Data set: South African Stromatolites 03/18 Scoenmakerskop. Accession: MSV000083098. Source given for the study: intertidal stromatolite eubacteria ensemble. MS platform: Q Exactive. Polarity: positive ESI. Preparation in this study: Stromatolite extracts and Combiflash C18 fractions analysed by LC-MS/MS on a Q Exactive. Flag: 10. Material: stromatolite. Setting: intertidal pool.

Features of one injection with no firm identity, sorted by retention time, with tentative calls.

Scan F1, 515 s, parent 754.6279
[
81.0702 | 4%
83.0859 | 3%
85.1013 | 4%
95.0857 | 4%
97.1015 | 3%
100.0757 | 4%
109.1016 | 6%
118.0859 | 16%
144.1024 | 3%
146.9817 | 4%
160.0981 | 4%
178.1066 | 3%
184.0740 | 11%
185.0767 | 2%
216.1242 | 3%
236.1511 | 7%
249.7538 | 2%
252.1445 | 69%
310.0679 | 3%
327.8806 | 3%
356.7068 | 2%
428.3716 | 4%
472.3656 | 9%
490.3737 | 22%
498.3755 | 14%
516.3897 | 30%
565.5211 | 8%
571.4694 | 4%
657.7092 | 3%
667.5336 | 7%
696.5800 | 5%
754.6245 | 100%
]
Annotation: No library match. No confident formula. Low-mass fragments fit 118.0859 C5H12NO2+, 109.1016 C8H13+, 100.0757 C5H10NO+, 95.0857 C7H11+, 85.1013 C6H13+, 81.0702 C6H9+.

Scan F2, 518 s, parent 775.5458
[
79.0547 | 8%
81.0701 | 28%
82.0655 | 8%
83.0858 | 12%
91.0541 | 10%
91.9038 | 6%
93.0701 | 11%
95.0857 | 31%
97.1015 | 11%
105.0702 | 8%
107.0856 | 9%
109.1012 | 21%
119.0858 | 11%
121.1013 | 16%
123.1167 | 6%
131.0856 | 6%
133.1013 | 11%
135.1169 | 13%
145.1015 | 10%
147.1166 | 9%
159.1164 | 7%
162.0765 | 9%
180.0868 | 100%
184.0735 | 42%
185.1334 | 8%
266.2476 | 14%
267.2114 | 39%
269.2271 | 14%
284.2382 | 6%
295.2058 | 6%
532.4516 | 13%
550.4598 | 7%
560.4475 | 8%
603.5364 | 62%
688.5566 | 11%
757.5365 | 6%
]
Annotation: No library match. No confident formula. Low-mass fragments fit 159.1164 C12H15+, 147.1166 C11H15+, 145.1015 C11H13+, 135.1169 C10H15+, 133.1013 C10H13+, 131.0856 C10H11+, 123.1167 C9H15+, 121.1013 C9H13+, 119.0858 C9H11+, 109.1012 C8H13+, 107.0856 C8H11+, 105.0702 C8H9+, 97.1015 C7H13+, 95.0857 C7H11+, 93.0701 C7H9+, 91.0541 C7H7+, 83.0858 C6H11+, 82.0655 C5H8N+, 81.0701 C6H9+, 79.0547 C6H7+.

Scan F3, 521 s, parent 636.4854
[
79.0544 | 3%
81.0702 | 9% [C6H9+]
83.0857 | 9% [C6H11+]
93.0701 | 6% [C7H9+]
95.0858 | 8% [C7H11+]
97.1013 | 6% [C7H13+]
107.0857 | 5% [C8H11+]
109.1013 | 6% [C8H13+]
111.1170 | 3%
121.1012 | 6% [C9H13+]
124.0064 | 36% [C2H6NO3S+]
135.1169 | 4%
138.0223 | 5% [C3H8NO3S+]
149.1324 | 4% [C11H17+]
150.0223 | 12% [C4H8NO3S+]
152.0377 | 5% [C4H10NO3S+]
154.0170 | 13% [C3H8NO4S+]
258.2426 | 7% [C15H32NO2+]
278.2847 | 58% [C19H36N+]
280.3000 | 4%
296.2952 | 4%
334.2414 | 9% [C17H36NO3S+]
352.2520 | 3%
360.2572 | 88% [C19H38NO3S+]
378.2678 | 100% [C19H40NO4S+]
518.4963 | 5%
600.4659 | 33% [C34H66NO5S+ (2 H2O lost)]
618.4766 | 40% [C34H68NO6S+ (H2O lost)]
]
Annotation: Likely formula C34H69NO7S ([M+H]+, ion C34H70NO7S+).

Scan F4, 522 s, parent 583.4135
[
81.0701 | 8% [C6H9+]
91.0543 | 4%
93.0700 | 8% [C7H9+]
95.0857 | 10% [C7H11+]
105.0700 | 13% [C8H9+]
107.0856 | 13% [C8H11+]
109.1012 | 11% [C8H13+]
119.0856 | 22% [C9H11+]
121.1011 | 11% [C9H13+]
131.0857 | 7% [C10H11+]
133.0648 | 100% [C9H9O+]
133.1012 | 12% [C10H13+]
135.1165 | 4%
137.0961 | 6% [C9H13O+]
139.1118 | 8% [C9H15O+]
143.0856 | 6% [C11H11+]
145.1012 | 15% [C11H13+]
147.0806 | 4%
147.1168 | 10% [C11H15+]
157.1014 | 15% [C12H13+]
159.1170 | 9% [C12H15+]
165.1273 | 5% [C11H17O+]
169.1012 | 5% [C13H13+]
171.1169 | 10% [C13H15+]
173.1326 | 11% [C13H17+]
183.1172 | 5% [C14H15+]
185.1326 | 14% [C14H17+]
191.1436 | 5% [C13H19O+]
195.1167 | 4% [C15H15+]
197.1325 | 8% [C15H17+]
199.1483 | 5% [C15H19+]
203.1432 | 42% [C14H19O+]
209.1324 | 8% [C16H17+]
211.1483 | 4%
215.1431 | 4% [C15H19O+]
221.1331 | 4%
]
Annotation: Tentatively 4',4'-dihydroxyechinenone, CC(C=CC=C(C)C=CC1=C(C)C(=O)CCC1(C)C)=CC=CC=C(C)C=CC=C(C)C=CC1=C(C)C(O)(O)CCC1(C)C or a related isomer (C40H54O3, [M+H]+). Likely class: Prenol lipids.
Chance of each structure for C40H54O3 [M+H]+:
0.07 4',4'-dihydroxyechinenone, CC(C=CC=C(C)C=CC1=C(C)C(=O)CCC1(C)C)=CC=CC=C(C)C=CC=C(C)C=CC1=C(C)C(O)(O)CCC1(C)C
0.03 CC(C=CC=C(C)C=CC=C(C)C=CC(O)C(C)(C)O)=CC=CC=C(C)C=CC=C(C)C=CC1=C(C)C(=O)CCC1(C)C
0.90 other

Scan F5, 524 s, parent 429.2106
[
81.0701 | 4% [C6H9+]
88.9722 | 2%
91.9017 | 2%
91.9068 | 2%
95.0858 | 8% [C7H11+]
96.0786 | 1%
97.1010 | 2% [C7H13+]
107.0854 | 2% [C8H11+]
109.1013 | 5% [C8H13+]
121.1016 | 2% [C9H13+]
123.1167 | 4% [C9H15+]
137.1324 | 3% [C10H17+]
139.9489 | 2%
149.1321 | 2% [C11H17+]
163.1485 | 4% [C12H19+]
165.0910 | 15% [C10H13O2+]
175.1485 | 2% [C13H19+]
191.1793 | 2% [C14H23+]
204.9601 | 5% [C4H6NaO4S2+]
231.2096 | 2%
247.8190 | 2%
317.0857 | 35% [C12H22NaO4S2+]
326.8249 | 2%
387.3496 | 2%
409.4221 | 2%
411.3567 | 3%
411.4060 | 3%
429.2109 | 100% [C20H38NaO4S2+ (precursor)]
]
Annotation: Best ion formula, uncertain: C20H38NaO4S2+.

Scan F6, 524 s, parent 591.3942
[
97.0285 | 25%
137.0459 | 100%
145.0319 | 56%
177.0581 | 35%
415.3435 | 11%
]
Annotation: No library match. No confident formula. Low-mass fragments fit 137.0459 C5H5N4O+, 97.0285 C5H5O2+.

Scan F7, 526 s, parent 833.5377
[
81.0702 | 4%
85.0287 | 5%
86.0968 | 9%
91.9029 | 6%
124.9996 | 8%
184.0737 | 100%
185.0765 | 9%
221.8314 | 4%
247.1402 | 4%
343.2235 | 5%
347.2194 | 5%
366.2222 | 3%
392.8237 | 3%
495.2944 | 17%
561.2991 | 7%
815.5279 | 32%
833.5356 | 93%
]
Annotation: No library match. No confident formula. Precursor loses H2O to 815.5279. Low-mass fragments fit 86.0968 C5H12N+.

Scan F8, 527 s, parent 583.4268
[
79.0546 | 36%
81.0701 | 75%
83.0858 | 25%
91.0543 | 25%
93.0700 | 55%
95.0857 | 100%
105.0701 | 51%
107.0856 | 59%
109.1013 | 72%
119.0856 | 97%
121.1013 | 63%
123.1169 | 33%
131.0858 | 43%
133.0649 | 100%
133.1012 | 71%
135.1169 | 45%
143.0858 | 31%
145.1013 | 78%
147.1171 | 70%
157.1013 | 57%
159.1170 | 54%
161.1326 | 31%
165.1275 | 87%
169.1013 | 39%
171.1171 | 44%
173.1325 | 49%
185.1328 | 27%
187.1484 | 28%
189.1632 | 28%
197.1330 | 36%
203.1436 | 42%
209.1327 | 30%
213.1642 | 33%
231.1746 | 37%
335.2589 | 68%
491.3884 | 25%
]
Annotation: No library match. Candidate ion formulas, none certain: C39H55N2O2+ 0.13. Low-mass fragments fit 173.1325 C13H17+, 171.1171 C13H15+, 169.1013 C13H13+, 165.1275 C11H17O+, 161.1326 C12H17+, 159.1170 C12H15+, 157.1013 C12H13+, 147.1171 C11H15+, 145.1013 C11H13+, 143.0858 C11H11+, 135.1169 C10H15+, 133.1012 C10H13+, 131.0858 C10H11+, 123.1169 C9H15+, 121.1013 C9H13+, 119.0856 C9H11+, 109.1013 C8H13+, 107.0856 C8H11+, 105.0701 C8H9+, 95.0857 C7H11+, 93.0700 C7H9+, 91.0543 C7H7+, 83.0858 C6H11+, 81.0701 C6H9+, 79.0546 C6H7+. Often a marker: 91.0543 (benzyl or tropylium); isomers are possible.

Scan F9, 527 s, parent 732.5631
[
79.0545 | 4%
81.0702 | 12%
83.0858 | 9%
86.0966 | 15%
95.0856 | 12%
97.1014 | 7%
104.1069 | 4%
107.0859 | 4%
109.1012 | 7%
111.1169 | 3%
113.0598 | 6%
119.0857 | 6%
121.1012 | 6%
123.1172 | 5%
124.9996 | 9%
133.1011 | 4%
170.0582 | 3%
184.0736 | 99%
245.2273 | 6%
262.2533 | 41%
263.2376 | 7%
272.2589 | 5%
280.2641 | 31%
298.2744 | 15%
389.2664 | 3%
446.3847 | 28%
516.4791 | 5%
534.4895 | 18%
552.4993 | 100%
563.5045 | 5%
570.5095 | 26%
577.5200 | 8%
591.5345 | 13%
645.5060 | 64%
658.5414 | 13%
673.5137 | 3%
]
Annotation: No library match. No confident formula. Precursor loses C6H10O5 to 570.5095, C6H12O6 to 552.4993. Low-mass fragments fit 121.1012 C9H13+, 119.0857 C9H11+, 113.0598 C6H9O2+, 109.1012 C8H13+, 97.1014 C7H13+, 95.0856 C7H11+, 86.0966 C5H12N+, 83.0858 C6H11+, 81.0702 C6H9+.

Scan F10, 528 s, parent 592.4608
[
81.0701 | 10% [C6H9+]
83.0859 | 7% [C6H11+]
95.0856 | 11% [C7H11+]
97.1013 | 5% [C7H13+]
105.9958 | 4% [C2H4NO2S+]
109.1013 | 10% [C8H13+]
123.1168 | 3%
124.0065 | 30% [C2H6NO3S+]
252.2691 | 13% [C17H34N+]
258.2430 | 13% [C15H32NO2+]
334.2415 | 100% [C17H36NO3S+]
352.2523 | 31% [C17H38NO4S+]
574.4502 | 62% [C32H64NO5S+ (H2O lost)]
]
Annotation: Tentatively CC(C)CCCCCCCCCCCC(O)C(CS(=O)(=O)O)NC(=O)C(O)CCCCCCCCCCC(C)C or a related isomer (C32H65NO6S, [M+H]+).
Chance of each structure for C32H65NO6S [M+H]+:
0.35 CC(C)CCCCCCCCCCCC(O)C(CS(=O)(=O)O)NC(=O)C(O)CCCCCCCCCCC(C)C
0.12 CCCCCCCCCCCCCCC(O)C(CS(=O)(=O)O)NC(=O)C(O)CCCCCCCCCCCCC
0.53 other

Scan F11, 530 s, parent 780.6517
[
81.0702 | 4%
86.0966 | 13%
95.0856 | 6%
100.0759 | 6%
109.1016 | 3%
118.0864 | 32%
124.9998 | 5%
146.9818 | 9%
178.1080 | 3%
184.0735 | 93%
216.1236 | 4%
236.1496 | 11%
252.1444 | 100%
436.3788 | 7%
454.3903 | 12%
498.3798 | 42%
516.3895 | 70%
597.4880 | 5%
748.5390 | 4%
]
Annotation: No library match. No confident formula. Low-mass fragments fit 118.0864 C5H12NO2+, 100.0759 C5H10NO+, 95.0856 C7H11+, 86.0966 C5H12N+.

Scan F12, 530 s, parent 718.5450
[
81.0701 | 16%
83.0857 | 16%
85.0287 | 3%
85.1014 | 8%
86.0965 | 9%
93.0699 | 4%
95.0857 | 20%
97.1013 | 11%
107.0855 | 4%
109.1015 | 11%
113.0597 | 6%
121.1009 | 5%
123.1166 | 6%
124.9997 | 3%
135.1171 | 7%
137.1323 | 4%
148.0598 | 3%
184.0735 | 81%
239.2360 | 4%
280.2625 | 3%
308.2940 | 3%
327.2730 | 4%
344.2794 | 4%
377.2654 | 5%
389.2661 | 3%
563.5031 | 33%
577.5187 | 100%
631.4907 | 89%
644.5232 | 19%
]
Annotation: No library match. No confident formula. Low-mass fragments fit 135.1171 C10H15+, 123.1166 C9H15+, 113.0597 C6H9O2+, 109.1015 C8H13+, 97.1013 C7H13+, 95.0857 C7H11+, 86.0965 C5H12N+, 85.1014 C6H13+, 83.0857 C6H11+, 81.0701 C6H9+.

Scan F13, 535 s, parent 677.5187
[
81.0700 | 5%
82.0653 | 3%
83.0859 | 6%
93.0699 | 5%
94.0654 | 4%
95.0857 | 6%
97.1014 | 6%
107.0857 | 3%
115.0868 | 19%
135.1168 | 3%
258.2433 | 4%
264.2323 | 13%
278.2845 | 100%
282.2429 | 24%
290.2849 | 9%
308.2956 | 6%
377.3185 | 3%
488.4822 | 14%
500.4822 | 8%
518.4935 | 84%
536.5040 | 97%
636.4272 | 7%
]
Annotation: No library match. No confident formula. Low-mass fragments fit 115.0868 C5H11N2O+, 97.1014 C7H13+, 95.0857 C7H11+, 83.0859 C6H11+.

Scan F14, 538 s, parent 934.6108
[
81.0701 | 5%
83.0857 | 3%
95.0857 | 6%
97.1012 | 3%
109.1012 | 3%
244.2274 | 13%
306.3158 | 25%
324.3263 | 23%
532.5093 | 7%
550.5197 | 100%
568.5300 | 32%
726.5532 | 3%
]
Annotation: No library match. No confident formula. Low-mass fragments fit 95.0857 C7H11+, 81.0701 C6H9+.

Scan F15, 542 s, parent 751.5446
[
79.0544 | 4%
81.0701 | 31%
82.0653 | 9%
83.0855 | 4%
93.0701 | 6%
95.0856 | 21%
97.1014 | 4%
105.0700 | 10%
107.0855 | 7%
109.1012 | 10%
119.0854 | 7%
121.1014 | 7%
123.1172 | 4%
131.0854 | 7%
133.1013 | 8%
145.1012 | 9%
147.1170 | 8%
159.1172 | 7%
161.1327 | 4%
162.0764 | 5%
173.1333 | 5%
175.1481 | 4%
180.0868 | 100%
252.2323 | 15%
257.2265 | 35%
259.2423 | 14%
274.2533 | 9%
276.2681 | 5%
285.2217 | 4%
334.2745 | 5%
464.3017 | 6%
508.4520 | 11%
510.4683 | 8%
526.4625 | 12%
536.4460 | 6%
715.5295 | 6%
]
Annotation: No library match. No confident formula. Low-mass fragments fit 159.1172 C12H15+, 147.1170 C11H15+, 145.1012 C11H13+, 133.1013 C10H13+, 131.0854 C10H11+, 121.1014 C9H13+, 119.0854 C9H11+, 109.1012 C8H13+, 107.0855 C8H11+, 105.0700 C8H9+, 95.0856 C7H11+, 93.0701 C7H9+, 82.0653 C5H8N+, 81.0701 C6H9+.

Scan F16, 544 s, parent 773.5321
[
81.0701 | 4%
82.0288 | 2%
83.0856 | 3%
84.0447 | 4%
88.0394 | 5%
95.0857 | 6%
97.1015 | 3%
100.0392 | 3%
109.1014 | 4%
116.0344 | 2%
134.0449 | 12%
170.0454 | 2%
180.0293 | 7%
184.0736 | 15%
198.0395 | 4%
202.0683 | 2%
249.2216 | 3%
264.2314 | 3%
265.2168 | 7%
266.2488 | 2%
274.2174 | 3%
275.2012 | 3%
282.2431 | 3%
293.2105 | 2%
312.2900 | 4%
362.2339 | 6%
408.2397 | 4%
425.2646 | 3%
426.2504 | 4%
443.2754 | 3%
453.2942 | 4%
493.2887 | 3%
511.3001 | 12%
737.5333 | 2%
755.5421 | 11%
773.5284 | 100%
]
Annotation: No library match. No confident formula. Low-mass fragments fit 116.0344 C4H6NO3+, 109.1014 C8H13+, 100.0392 C4H6NO2+, 97.1015 C7H13+, 95.0857 C7H11+, 88.0394 C3H6NO2+, 84.0447 C4H6NO+, 83.0856 C6H11+, 82.0288 C4H4NO+, 81.0701 C6H9+. Often a marker: 84.0447 (glutamate or glutamine fragment); isomers are possible.
